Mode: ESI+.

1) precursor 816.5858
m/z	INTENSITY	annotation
184.0778	1000	C12H10NO+
86.1034	238
125.0051	168
185.0805	107
186.0826	35
146.9863	30
757.5196	25
104.1123	23
87.1071	16
98.9910	14
97.1067	13
758.5198	13
816.5862	13	C46H84NNaO7P+ (precursor)
83.0928	12
81.0777	11
633.5282	11
ID: Best ion formula, uncertain: C46H84NNaO7P+. Class: Glycerophospholipids. This ion alone may not settle the call. Confidence 0.86. Observed at 6.0 min.

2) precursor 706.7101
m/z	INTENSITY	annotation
292.3027	1000	C20H38N+
184.0779	259
293.3045	172
82.0752	114
280.3059	113
310.3163	102
264.2715	97	C18H34N+
86.1030	68
339.2913	54	C21H39O3+
225.0488	52
688.7073	52
688.6918	51
125.0058	45
93.0778	43
81.0771	42
250.2549	41	C17H32N+
292.2578	41
320.3345	41	C22H42N+
327.0856	37
79.0627	35
95.0783	33
266.9992	33
495.2666	33
492.5419	31
277.7328	28
340.2964	27
396.4078	27
417.2139	27
123.1270	26
265.2590	25
282.2827	25
92.0592	24
116.0577	24
177.0147	24
510.5554	24
95.0943	23
ID: Tentatively the lipid Cer 46:1;O2 (C46H91NO3, [M+H]+). Confidence 0.65. Observed at 6.8 min.

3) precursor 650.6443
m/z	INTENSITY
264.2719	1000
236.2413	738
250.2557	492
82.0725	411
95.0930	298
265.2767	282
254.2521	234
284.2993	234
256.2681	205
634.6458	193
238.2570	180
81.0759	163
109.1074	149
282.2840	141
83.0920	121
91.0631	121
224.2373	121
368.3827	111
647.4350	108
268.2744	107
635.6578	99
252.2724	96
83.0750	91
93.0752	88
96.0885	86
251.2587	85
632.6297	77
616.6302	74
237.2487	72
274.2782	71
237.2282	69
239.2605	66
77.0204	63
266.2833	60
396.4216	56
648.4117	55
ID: Likely the lipid Cer 42:1;O2 (C42H83NO3, [M+H]+). Some main peaks are unassigned, so the spectrum may be mixed. Observed at 7.8 min.

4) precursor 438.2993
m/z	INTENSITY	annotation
266.2870	1000	C18H36N+
438.2989	399	C21H45NO6P+ (precursor)
267.2889	200
84.0877	200
284.2982	180	C18H38NO+
98.9908	174
420.2888	57	C21H43NO5P+
155.0149	55
285.2995	52
364.2642	44	C18H39NO4P+
83.0917	39
82.0718	38
81.0774	29
142.0307	23
268.2934	22
124.0219	22
117.0015	20
95.0930	19
395.2566	16
365.2629	15
125.0044	15
184.0770	14
98.1001	13
198.0538	12
266.2322	11
264.2686	10
ID: Tentatively the lipid LPE O-16:1 (C21H44NO6P, [M+H]+). A better scan would help confirm this. Confidence 0.54. Observed at 3.0 min.

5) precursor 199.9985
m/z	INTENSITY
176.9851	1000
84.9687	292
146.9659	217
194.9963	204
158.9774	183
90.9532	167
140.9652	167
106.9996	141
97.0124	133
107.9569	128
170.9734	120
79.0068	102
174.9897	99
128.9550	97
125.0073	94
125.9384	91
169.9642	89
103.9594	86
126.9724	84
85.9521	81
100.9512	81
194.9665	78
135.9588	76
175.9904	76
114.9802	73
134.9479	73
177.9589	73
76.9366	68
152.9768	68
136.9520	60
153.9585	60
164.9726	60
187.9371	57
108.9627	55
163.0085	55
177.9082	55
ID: Likely inorganic or metal-containing ion. A better scan would help confirm this. Confidence 0.78. Observed at 9.0 min.

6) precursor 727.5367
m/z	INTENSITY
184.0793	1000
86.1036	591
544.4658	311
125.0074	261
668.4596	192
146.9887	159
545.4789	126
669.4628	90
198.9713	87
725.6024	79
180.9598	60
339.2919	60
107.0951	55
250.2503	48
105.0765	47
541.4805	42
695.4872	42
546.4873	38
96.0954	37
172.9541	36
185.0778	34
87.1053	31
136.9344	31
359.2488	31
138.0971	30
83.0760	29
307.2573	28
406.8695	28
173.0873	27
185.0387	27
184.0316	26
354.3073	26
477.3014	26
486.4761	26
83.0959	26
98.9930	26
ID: Best ion formula, uncertain: C38H77N2NaO7P+. Observed at 4.5 min.

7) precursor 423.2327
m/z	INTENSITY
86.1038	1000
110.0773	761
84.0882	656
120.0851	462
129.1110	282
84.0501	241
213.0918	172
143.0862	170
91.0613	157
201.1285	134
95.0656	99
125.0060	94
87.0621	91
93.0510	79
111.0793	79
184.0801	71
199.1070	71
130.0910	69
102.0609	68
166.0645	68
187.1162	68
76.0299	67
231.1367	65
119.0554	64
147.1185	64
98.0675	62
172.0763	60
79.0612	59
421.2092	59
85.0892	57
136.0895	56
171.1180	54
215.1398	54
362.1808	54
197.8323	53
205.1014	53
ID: No formula scored well. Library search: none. Observed at 2.3 min.

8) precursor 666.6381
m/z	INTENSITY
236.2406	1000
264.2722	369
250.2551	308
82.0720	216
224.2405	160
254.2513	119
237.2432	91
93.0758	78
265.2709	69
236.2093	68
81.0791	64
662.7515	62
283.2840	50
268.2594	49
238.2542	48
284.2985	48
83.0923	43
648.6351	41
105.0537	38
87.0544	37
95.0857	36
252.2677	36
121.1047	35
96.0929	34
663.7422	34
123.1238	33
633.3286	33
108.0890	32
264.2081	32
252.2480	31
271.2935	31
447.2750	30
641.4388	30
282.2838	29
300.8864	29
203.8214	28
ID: Best ion formula, uncertain: C42H84NO4+. A better scan would help confirm this. Some main peaks are unassigned, so the spectrum may be mixed. Observed at 6.7 min.

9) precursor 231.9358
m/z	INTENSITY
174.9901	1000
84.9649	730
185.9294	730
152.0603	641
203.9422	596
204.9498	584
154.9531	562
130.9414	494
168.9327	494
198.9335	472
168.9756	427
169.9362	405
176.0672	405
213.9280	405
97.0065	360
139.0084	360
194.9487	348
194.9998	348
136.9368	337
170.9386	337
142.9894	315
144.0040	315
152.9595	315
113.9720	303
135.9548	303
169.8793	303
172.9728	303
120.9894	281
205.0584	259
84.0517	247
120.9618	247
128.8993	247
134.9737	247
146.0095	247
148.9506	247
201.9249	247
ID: Mass differences fit CO to 203.9422, CH2O to 201.9249. No formula scored well. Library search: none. Observed at 1.0 min.

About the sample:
Acquired on: impact
Preparation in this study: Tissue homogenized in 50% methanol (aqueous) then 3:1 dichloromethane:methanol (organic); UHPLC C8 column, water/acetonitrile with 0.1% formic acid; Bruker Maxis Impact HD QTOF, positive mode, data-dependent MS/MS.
Sample metadata: method: organic extract, LC-MS positive; run type: pooled QC
Project: Leishmania major ear infection Apr 2017
